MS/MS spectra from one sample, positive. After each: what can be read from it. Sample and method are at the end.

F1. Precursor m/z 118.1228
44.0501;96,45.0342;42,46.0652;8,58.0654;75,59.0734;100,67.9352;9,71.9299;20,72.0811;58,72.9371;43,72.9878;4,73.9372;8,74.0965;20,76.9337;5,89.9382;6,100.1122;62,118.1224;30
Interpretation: [M+H]+ of C6H15NO, probably N,N-Diethylethanolamine, CCN(CC)CCO. Class: Organonitrogen compounds. (p = 0.78).
Assigned peaks: 44.0501 = C2H6N+; 45.0342 = C2H5O+; 46.0652 = C2H8N+; 58.0654 = C3H8N+; 72.0811 = C4H10N+; 74.0965 = C4H12N+; 100.1122 = C6H14N+; 118.1224 = C6H16NO+ (precursor)
Candidates for C6H15NO [M+H]+, with the chance of each: N,N-Diethylethanolamine, CCN(CC)CCO (78%); none of these (22%)

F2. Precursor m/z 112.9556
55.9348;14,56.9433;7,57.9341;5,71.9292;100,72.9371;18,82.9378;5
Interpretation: Likely inorganic or metal-containing ion. (p = 0.80).

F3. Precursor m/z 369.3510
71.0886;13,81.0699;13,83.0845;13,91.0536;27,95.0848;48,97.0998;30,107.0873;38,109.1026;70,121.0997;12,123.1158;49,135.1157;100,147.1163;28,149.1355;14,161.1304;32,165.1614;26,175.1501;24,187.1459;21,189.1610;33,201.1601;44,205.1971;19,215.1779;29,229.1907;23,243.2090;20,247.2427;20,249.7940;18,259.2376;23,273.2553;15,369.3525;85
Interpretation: Ion formula C27H45+; adduct and structure open.

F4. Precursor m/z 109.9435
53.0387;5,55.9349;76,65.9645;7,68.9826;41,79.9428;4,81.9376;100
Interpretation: Likely inorganic or metal-containing ion. (p = 0.80).

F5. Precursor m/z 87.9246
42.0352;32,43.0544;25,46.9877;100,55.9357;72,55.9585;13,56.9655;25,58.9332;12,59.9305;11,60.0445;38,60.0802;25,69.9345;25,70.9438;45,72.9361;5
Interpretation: Likely inorganic or metal-containing ion. (p = 0.80).

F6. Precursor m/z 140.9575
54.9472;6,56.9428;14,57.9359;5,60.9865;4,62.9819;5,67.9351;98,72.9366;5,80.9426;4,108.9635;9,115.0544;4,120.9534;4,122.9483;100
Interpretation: Likely inorganic or metal-containing ion. (p = 0.80).

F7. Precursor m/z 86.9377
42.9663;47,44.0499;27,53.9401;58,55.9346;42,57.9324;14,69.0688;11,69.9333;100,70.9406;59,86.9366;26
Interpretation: No formula scored well. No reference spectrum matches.

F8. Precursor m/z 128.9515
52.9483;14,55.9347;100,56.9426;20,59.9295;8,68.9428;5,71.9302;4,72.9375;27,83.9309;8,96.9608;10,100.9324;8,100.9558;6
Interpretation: Likely inorganic or metal-containing ion. (p = 0.80).

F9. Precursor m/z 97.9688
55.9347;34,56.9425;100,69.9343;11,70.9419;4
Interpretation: Likely inorganic or metal-containing ion. (p = 0.80).

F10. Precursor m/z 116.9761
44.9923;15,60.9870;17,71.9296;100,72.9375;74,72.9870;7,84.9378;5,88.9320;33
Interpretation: Likely inorganic or metal-containing ion. (p = 0.80).

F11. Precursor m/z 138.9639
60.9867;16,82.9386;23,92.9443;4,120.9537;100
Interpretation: Likely inorganic or metal-containing ion. (p = 0.80).

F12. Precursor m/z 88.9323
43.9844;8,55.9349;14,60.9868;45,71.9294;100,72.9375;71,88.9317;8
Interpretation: Likely inorganic or metal-containing ion. (p = 0.80).

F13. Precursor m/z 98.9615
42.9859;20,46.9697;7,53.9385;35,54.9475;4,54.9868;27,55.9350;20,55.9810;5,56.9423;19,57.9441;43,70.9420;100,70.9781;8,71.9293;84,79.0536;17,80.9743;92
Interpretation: Likely inorganic or metal-containing ion. (p = 0.80).

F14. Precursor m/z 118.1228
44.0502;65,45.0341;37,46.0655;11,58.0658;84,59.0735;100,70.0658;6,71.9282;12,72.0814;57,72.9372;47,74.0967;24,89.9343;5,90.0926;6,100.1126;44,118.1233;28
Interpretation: [M+H]+ of C6H15NO, probably N,N-Diethylethanolamine, CCN(CC)CCO. Class: Organonitrogen compounds. (p = 0.83).
Assigned peaks: 44.0502 = C2H6N+; 45.0341 = C2H5O+; 46.0655 = C2H8N+; 58.0658 = C3H8N+; 70.0658 = C4H8N+; 72.0814 = C4H10N+; 74.0967 = C4H12N+; 100.1126 = C6H14N+; 118.1233 = C6H16NO+ (precursor)
Candidates for C6H15NO [M+H]+, with the chance of each: N,N-Diethylethanolamine, CCN(CC)CCO (83%); none of these (17%)

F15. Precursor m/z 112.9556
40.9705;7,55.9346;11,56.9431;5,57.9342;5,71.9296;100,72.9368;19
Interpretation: Likely inorganic or metal-containing ion. (p = 0.80).

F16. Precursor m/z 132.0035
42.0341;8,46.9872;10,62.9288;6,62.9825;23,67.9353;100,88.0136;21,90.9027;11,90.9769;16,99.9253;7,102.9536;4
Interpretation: Likely inorganic or metal-containing ion. (p = 0.80).

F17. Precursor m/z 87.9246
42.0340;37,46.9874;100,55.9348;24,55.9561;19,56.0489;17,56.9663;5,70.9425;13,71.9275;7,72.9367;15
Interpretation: Likely inorganic or metal-containing ion. (p = 0.80).

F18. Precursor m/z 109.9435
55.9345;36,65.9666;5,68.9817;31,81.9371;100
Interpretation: Likely inorganic or metal-containing ion. (p = 0.80).

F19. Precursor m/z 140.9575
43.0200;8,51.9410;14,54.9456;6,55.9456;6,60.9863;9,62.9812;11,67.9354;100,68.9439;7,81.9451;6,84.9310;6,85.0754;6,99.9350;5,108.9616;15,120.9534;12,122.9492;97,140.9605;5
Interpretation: Likely inorganic or metal-containing ion. (p = 0.80).

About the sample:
Species: Homo sapiens
Acquired on: 6545 Q-TOF LC/MS
Project: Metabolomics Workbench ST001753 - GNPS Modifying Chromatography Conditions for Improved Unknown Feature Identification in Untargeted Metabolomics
Keywords: GNPS
